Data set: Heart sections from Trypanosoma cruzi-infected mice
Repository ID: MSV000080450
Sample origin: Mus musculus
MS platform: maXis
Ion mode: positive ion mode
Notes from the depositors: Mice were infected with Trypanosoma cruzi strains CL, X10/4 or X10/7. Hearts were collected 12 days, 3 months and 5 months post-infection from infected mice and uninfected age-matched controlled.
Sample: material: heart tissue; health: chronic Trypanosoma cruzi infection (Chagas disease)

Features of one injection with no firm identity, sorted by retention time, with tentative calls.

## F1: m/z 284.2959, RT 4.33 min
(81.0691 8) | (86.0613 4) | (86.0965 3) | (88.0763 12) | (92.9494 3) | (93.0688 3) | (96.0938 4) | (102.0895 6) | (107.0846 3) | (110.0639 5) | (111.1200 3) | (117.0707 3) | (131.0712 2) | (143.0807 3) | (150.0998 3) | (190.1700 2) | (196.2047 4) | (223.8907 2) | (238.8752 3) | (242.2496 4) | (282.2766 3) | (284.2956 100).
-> Best ion formula, uncertain: C18H38NO+.

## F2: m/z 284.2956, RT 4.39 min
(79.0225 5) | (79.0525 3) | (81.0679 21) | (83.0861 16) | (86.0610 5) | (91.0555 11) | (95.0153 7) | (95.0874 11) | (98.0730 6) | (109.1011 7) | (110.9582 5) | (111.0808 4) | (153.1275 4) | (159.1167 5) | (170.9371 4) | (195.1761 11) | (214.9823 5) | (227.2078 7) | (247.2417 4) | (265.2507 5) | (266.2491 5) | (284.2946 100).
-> Best ion formula, uncertain: C18H38NO+.

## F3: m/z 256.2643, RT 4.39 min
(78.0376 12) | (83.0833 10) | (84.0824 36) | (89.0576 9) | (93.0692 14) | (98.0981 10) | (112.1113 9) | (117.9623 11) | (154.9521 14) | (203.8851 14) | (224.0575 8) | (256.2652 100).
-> Best ion formula, uncertain: C16H34NO+.

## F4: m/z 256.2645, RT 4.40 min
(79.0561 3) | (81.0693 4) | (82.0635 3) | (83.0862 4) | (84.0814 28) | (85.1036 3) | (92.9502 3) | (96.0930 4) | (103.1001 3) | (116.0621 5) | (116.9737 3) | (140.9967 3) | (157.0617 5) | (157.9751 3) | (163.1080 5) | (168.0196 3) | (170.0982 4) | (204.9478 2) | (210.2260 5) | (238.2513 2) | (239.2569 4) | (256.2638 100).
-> Best ion formula, uncertain: C16H34NO+.
Annotated peaks: 79.0561 C6H7+ loss of C10H27NO; 81.0693 C6H9+ loss of C10H25NO; 83.0862 C6H11+ loss of C10H23NO; 84.0814 C5H10N+ loss of C11H24O; 256.2638 precursor

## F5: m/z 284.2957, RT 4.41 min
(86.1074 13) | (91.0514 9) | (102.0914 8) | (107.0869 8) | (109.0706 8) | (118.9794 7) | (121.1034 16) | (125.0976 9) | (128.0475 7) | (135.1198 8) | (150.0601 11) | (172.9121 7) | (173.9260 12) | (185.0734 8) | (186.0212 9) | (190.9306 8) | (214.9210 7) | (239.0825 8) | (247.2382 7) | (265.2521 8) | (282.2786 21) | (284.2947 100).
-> Best ion formula, uncertain: C18H38NO+.

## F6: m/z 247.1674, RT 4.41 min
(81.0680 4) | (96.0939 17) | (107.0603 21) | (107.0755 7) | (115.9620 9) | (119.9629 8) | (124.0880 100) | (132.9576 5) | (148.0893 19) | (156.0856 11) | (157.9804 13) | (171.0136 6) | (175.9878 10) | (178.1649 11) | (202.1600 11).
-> Ion formula C12H19N6+; adduct and structure open. This scan alone may not settle the call.
Annotated peaks: 107.0603 C6H7N2+ loss of C6H12N4; 124.0880 C6H10N3+ loss of C6H9N3; 148.0893 C8H10N3+ loss of C4H9N3

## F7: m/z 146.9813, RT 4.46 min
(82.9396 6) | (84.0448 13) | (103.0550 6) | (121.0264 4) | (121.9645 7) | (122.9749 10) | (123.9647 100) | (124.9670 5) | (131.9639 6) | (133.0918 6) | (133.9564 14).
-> Reads as inorganic or metal-containing ion.

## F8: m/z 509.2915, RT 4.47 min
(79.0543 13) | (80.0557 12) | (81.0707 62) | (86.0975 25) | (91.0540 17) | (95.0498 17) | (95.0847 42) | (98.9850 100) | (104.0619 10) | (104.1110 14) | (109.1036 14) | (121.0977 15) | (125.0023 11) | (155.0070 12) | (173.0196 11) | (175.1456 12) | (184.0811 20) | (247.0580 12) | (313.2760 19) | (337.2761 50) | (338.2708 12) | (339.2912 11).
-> Small ions: 86.0975 C5H12N+, 81.0707 C6H9+. No confident formula. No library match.
